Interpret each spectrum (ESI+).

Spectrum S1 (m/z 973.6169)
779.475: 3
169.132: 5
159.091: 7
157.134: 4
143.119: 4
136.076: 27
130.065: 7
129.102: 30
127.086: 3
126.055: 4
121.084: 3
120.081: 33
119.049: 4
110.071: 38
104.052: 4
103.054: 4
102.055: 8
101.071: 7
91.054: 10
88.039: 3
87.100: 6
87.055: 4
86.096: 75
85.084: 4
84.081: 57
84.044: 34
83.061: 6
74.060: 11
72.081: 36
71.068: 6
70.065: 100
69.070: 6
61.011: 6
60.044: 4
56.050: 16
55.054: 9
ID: Low-mass fragments fit 159.091 C10H11N2+, 136.076 C8H10NO+, 130.065 C9H8N+, 129.102 C6H13N2O+, 120.081 C8H10N+, 110.071 C5H8N3+, 102.055 C4H8NO2+, 101.071 C4H9N2O+, 91.054 C7H7+, 86.096 C5H12N+, 84.081 C5H10N+, 84.044 C4H6NO+, 83.061 C4H7N2+, 74.060 C3H8NO+, 72.081 C4H10N+, 70.065 C4H8N+, 69.070 C5H9+, 56.050 C3H6N+, 55.054 C4H7+. Possible markers: 136.076 (tyrosine immonium), 120.081 (phenylalanine immonium), 110.071 (histidine immonium). tR 5.2 min.

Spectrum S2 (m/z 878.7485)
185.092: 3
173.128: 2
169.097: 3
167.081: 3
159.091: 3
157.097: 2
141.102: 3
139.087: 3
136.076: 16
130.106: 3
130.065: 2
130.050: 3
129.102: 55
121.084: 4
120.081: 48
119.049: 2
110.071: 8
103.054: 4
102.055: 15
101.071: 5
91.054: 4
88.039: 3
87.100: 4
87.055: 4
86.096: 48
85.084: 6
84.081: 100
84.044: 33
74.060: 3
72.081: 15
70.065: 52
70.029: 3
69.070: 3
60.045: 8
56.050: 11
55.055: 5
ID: Low-mass fragments fit 136.076 C8H10NO+, 129.102 C6H13N2O+, 120.081 C8H10N+, 110.071 C5H8N3+, 102.055 C4H8NO2+, 86.096 C5H12N+, 84.081 C5H10N+, 84.044 C4H6NO+, 72.081 C4H10N+, 70.065 C4H8N+, 60.045 C2H6NO+, 56.050 C3H6N+. Possible markers: 136.076 (tyrosine immonium), 120.081 (phenylalanine immonium), 86.096 (leucine or isoleucine immonium). tR 5.2 min.

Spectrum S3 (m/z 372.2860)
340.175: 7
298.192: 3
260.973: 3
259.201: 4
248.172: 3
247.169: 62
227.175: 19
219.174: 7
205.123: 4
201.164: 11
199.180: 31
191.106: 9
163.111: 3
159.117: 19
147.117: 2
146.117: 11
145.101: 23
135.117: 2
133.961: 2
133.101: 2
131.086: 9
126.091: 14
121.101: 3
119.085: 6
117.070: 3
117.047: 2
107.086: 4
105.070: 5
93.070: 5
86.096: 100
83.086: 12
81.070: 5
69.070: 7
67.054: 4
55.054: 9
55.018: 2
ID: Formula candidates: C19H38N3O4+ (score 0.40, explains 93%). Low-mass fragments fit 159.117 C12H15+, 146.117 C7H16NO2+, 145.101 C11H13+, 131.086 C10H11+, 126.091 C7H12NO+, 119.085 C9H11+, 105.070 C8H9+, 93.070 C7H9+, 86.096 C5H12N+, 83.086 C6H11+, 69.070 C5H9+, 55.054 C4H7+. Possible markers: 86.096 (leucine or isoleucine immonium). tR 5.1 min.

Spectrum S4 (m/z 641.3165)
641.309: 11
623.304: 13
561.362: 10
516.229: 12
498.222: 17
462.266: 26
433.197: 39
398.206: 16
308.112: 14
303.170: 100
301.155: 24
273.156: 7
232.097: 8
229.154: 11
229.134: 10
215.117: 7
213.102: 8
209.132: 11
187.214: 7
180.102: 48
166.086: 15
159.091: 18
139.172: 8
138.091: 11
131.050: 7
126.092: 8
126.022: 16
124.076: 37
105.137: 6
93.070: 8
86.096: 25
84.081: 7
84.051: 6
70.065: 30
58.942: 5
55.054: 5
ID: Losses from the precursor: H2O to 623.304. Low-mass fragments fit 159.091 C10H11N2+, 126.092 C7H12NO+, 124.076 C7H10NO+, 93.070 C7H9+, 86.096 C5H12N+, 84.081 C5H10N+, 70.065 C4H8N+, 55.054 C4H7+. Possible markers: 159.091 (tryptophan immonium), 86.096 (leucine or isoleucine immonium), 70.065 (proline immonium). tR 5.2 min.

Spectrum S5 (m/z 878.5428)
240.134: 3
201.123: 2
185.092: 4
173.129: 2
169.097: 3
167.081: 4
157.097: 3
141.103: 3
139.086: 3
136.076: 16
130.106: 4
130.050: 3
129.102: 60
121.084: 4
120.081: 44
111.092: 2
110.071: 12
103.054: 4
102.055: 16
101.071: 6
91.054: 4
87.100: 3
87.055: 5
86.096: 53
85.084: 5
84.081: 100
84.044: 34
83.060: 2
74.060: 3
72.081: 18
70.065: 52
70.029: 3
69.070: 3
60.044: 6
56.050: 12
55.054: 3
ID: Low-mass fragments fit 136.076 C8H10NO+, 129.102 C6H13N2O+, 120.081 C8H10N+, 110.071 C5H8N3+, 102.055 C4H8NO2+, 101.071 C4H9N2O+, 86.096 C5H12N+, 84.081 C5H10N+, 84.044 C4H6NO+, 72.081 C4H10N+, 70.065 C4H8N+, 60.044 C2H6NO+, 56.050 C3H6N+. Possible markers: 136.076 (tyrosine immonium), 120.081 (phenylalanine immonium), 86.096 (leucine or isoleucine immonium). tR 5.2 min.

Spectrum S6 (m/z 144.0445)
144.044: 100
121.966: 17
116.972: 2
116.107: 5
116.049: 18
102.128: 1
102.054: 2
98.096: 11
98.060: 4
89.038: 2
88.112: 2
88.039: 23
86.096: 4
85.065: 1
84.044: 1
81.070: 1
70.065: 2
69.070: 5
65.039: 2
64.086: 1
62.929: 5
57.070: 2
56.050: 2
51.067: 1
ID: Tentative composition C9H6NO+. The call may need more than this one scan. tR 5.1 min.

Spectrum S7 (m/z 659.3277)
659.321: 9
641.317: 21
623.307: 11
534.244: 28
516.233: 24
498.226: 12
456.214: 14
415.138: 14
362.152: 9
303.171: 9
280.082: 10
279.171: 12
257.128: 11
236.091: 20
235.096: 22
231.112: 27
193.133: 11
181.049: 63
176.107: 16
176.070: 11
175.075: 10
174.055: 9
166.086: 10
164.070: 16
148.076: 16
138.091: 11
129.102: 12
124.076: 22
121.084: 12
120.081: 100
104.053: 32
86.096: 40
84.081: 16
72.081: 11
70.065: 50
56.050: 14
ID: Formula candidates: C33H47N4O10+ (score 0.26, explains 94%). Losses from the precursor: H2O to 641.317, 2 H2O to 623.307. Low-mass fragments fit 138.091 C8H12NO+, 129.102 C6H13N2O+, 124.076 C7H10NO+, 120.081 C8H10N+, 86.096 C5H12N+, 84.081 C5H10N+, 72.081 C4H10N+, 70.065 C4H8N+, 56.050 C3H6N+. Possible markers: 120.081 (phenylalanine immonium), 86.096 (leucine or isoleucine immonium), 84.081 (lysine or pipecolate immonium). tR 5.1 min.

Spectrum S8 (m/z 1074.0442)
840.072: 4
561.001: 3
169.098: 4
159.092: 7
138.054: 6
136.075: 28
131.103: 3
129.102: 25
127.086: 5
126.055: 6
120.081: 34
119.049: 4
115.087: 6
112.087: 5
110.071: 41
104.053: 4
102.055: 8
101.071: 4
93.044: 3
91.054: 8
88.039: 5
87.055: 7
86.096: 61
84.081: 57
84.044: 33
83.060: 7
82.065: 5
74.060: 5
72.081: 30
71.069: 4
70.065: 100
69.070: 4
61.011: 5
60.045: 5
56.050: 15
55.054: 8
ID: Low-mass fragments fit 159.092 C10H11N2+, 136.075 C8H10NO+, 129.102 C6H13N2O+, 126.055 C6H8NO2+, 120.081 C8H10N+, 115.087 C5H11N2O+, 112.087 C5H10N3+, 110.071 C5H8N3+, 102.055 C4H8NO2+, 91.054 C7H7+, 87.055 C3H7N2O+, 86.096 C5H12N+, 84.081 C5H10N+, 84.044 C4H6NO+, 83.060 C4H7N2+, 74.060 C3H8NO+, 72.081 C4H10N+, 70.065 C4H8N+, 56.050 C3H6N+, 55.054 C4H7+. Possible markers: 136.075 (tyrosine immonium), 120.081 (phenylalanine immonium), 110.071 (histidine immonium). tR 5.1 min.

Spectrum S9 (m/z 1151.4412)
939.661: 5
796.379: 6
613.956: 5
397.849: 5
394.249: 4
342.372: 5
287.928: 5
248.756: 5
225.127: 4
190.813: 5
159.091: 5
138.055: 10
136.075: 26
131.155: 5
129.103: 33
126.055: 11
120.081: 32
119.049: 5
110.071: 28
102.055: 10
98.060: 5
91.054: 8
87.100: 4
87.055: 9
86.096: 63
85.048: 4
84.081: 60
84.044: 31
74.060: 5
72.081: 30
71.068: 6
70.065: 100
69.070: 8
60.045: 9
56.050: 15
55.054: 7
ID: Low-mass fragments fit 138.055 C7H8NO2+, 136.075 C8H10NO+, 129.103 C6H13N2O+, 126.055 C6H8NO2+, 120.081 C8H10N+, 110.071 C5H8N3+, 102.055 C4H8NO2+, 91.054 C7H7+, 87.055 C3H7N2O+, 86.096 C5H12N+, 84.081 C5H10N+, 84.044 C4H6NO+, 74.060 C3H8NO+, 72.081 C4H10N+, 70.065 C4H8N+, 69.070 C5H9+, 60.045 C2H6NO+, 56.050 C3H6N+, 55.054 C4H7+. Possible markers: 136.075 (tyrosine immonium), 120.081 (phenylalanine immonium), 110.071 (histidine immonium). tR 5.2 min.

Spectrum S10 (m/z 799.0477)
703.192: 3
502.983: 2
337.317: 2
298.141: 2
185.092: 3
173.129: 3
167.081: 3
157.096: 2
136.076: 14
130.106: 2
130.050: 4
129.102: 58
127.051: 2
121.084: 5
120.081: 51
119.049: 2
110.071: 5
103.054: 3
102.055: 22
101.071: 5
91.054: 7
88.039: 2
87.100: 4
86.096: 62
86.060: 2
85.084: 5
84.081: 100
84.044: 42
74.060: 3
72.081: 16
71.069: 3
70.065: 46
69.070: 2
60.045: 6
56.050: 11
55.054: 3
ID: Low-mass fragments fit 136.076 C8H10NO+, 129.102 C6H13N2O+, 120.081 C8H10N+, 110.071 C5H8N3+, 102.055 C4H8NO2+, 91.054 C7H7+, 86.096 C5H12N+, 84.081 C5H10N+, 84.044 C4H6NO+, 72.081 C4H10N+, 70.065 C4H8N+, 60.045 C2H6NO+, 56.050 C3H6N+. Possible markers: 120.081 (phenylalanine immonium), 86.096 (leucine or isoleucine immonium), 84.081 (lysine or pipecolate immonium). tR 5.2 min.

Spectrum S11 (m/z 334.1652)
334.165: 27 precursor
316.155: 5 C18H22NO4+ loss of H2O
288.157: 7
274.109: 8
259.132: 100 C16H19O3+ loss of C2H5NO2
241.123: 12 C16H17O2+ loss of C2H7NO3
231.138: 33 C15H19O2+ loss of C3H5NO3
226.098: 6
217.122: 16 C14H17O2+ loss of C4H7NO3
213.127: 7 C15H17O+ loss of C3H7NO4
203.106: 16 C13H15O2+ loss of C5H9NO3
202.099: 6
189.091: 21 C12H13O2+ loss of C6H11NO3
179.070: 8 C10H11O3+ loss of C8H13NO2
175.111: 7 C12H15O+ loss of C6H9NO4
175.075: 6 C11H11O2+ loss of C7H13NO3
165.091: 23 C10H13O2+ loss of C8H11NO3
164.037: 23
153.091: 5 C9H13O2+ loss of C9H11NO3
151.076: 6 C9H11O2+ loss of C9H13NO3
135.080: 11 C9H11O+ loss of C9H13NO4
122.027: 25
109.065: 6 C7H9O+
107.085: 10 C8H11+
99.044: 5 C5H7O2+
95.086: 6 C7H11+
95.049: 5 C6H7O+
93.070: 9 C7H9+
91.054: 8 C7H7+
83.049: 6 C5H7O+
81.070: 8 C6H9+
79.054: 6 C6H7+
76.039: 18
76.021: 7
67.054: 8 C5H7+
55.054: 9 C4H7+
ID: C18H24NO5+; most likely C18H20O5 as [M+NH4]+. No structure assigned. A better scan would help confirm this. tR 5.1 min.

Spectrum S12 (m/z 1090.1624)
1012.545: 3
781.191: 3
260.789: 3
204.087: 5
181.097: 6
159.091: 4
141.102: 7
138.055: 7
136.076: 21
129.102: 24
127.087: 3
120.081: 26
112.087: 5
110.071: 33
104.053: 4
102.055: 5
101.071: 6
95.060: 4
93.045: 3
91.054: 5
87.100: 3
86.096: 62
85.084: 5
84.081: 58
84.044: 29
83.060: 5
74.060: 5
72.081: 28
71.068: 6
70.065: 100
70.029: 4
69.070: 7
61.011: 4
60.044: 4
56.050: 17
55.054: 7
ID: Low-mass fragments fit 141.102 C7H13N2O+, 138.055 C7H8NO2+, 136.076 C8H10NO+, 129.102 C6H13N2O+, 120.081 C8H10N+, 112.087 C5H10N3+, 110.071 C5H8N3+, 101.071 C4H9N2O+, 91.054 C7H7+, 86.096 C5H12N+, 84.081 C5H10N+, 84.044 C4H6NO+, 83.060 C4H7N2+, 72.081 C4H10N+, 70.065 C4H8N+, 69.070 C5H9+, 56.050 C3H6N+, 55.054 C4H7+. Possible markers: 136.076 (tyrosine immonium), 120.081 (phenylalanine immonium), 110.071 (histidine immonium). tR 5.1 min.

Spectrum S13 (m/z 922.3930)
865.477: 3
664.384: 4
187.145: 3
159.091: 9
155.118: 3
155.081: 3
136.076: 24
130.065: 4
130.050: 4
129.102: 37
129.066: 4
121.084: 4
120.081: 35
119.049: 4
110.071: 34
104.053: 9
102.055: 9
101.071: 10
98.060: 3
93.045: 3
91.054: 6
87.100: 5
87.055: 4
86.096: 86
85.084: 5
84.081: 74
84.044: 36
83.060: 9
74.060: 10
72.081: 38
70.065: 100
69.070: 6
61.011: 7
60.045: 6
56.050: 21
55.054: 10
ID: Low-mass fragments fit 159.091 C10H11N2+, 136.076 C8H10NO+, 129.102 C6H13N2O+, 120.081 C8H10N+, 110.071 C5H8N3+, 102.055 C4H8NO2+, 101.071 C4H9N2O+, 91.054 C7H7+, 86.096 C5H12N+, 84.081 C5H10N+, 84.044 C4H6NO+, 83.060 C4H7N2+, 74.060 C3H8NO+, 72.081 C4H10N+, 70.065 C4H8N+, 69.070 C5H9+, 60.045 C2H6NO+, 56.050 C3H6N+, 55.054 C4H7+. Possible markers: 136.076 (tyrosine immonium), 120.081 (phenylalanine immonium), 110.071 (histidine immonium). tR 5.2 min.

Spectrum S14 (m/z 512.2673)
512.267: 58 precursor
494.256: 6 C26H40NO6S+ loss of H2O
476.245: 6 C26H38NO5S+ loss of 2 H2O
448.250: 6 C25H38NO4S+ loss of CH2O2 + H2O
387.253: 100 C24H35O4+ loss of C2H7NO3S
351.231: 6 C24H31O2+ loss of C2H11NO5S
213.163: 4 C16H21+
208.063: 5 C7H14NO4S+
199.148: 7 C15H19+
171.117: 5 C13H15+
161.132: 6 C12H17+
159.117: 11 C12H15+
157.101: 8 C12H13+
149.133: 6 C11H17+
147.117: 11 C11H15+
145.101: 16 C11H13+
143.085: 10 C11H11+
135.117: 7 C10H15+
133.101: 13 C10H13+
131.085: 8 C10H11+
126.022: 78 C2H8NO3S+
122.027: 6 C3H8NO2S+
121.101: 9 C9H13+
119.085: 14 C9H11+
109.101: 10 C8H13+
108.011: 8 C2H6NO2S+
107.086: 15 C8H11+
105.070: 14 C8H9+
95.086: 31 C7H11+
93.070: 21 C7H9+
91.054: 9 C7H7+
85.065: 6 C5H9O+
81.070: 17 C6H9+
79.054: 7 C6H7+
67.054: 11 C5H7+
55.054: 5 C4H7+
ID: C26H42NO7S+; most likely C26H41NO7S as [M+H]+. No structure assigned. tR 5.1 min.

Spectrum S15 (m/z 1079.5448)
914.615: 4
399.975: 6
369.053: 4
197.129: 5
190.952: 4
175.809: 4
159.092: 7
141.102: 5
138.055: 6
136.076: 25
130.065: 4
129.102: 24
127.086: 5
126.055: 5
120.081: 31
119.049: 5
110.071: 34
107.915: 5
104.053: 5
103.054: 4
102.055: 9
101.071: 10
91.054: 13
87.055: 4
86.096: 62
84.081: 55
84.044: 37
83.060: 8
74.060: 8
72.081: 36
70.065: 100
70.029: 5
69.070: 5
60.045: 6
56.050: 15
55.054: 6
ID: Low-mass fragments fit 159.092 C10H11N2+, 138.055 C7H8NO2+, 136.076 C8H10NO+, 129.102 C6H13N2O+, 126.055 C6H8NO2+, 120.081 C8H10N+, 110.071 C5H8N3+, 102.055 C4H8NO2+, 101.071 C4H9N2O+, 91.054 C7H7+, 86.096 C5H12N+, 84.081 C5H10N+, 84.044 C4H6NO+, 83.060 C4H7N2+, 74.060 C3H8NO+, 72.081 C4H10N+, 70.065 C4H8N+, 70.029 C3H4NO+, 60.045 C2H6NO+, 56.050 C3H6N+, 55.054 C4H7+. Possible markers: 136.076 (tyrosine immonium), 120.081 (phenylalanine immonium), 110.071 (histidine immonium). tR 5.2 min.

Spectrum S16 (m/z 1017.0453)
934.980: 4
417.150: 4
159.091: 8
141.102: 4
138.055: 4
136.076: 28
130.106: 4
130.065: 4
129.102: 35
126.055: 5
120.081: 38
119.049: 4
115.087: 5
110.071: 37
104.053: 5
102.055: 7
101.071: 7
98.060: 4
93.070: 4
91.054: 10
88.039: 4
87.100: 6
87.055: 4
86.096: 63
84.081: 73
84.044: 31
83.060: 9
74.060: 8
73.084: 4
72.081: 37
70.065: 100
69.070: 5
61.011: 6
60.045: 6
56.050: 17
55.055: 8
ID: Low-mass fragments fit 159.091 C10H11N2+, 136.076 C8H10NO+, 129.102 C6H13N2O+, 126.055 C6H8NO2+, 120.081 C8H10N+, 110.071 C5H8N3+, 102.055 C4H8NO2+, 101.071 C4H9N2O+, 91.054 C7H7+, 86.096 C5H12N+, 84.081 C5H10N+, 84.044 C4H6NO+, 83.060 C4H7N2+, 74.060 C3H8NO+, 72.081 C4H10N+, 70.065 C4H8N+, 60.045 C2H6NO+, 56.050 C3H6N+, 55.055 C4H7+. Possible markers: 136.076 (tyrosine immonium), 120.081 (phenylalanine immonium), 110.071 (histidine immonium). tR 5.2 min.

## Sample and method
Sample origin: Mus musculus
Instrument: Q Exactive
Study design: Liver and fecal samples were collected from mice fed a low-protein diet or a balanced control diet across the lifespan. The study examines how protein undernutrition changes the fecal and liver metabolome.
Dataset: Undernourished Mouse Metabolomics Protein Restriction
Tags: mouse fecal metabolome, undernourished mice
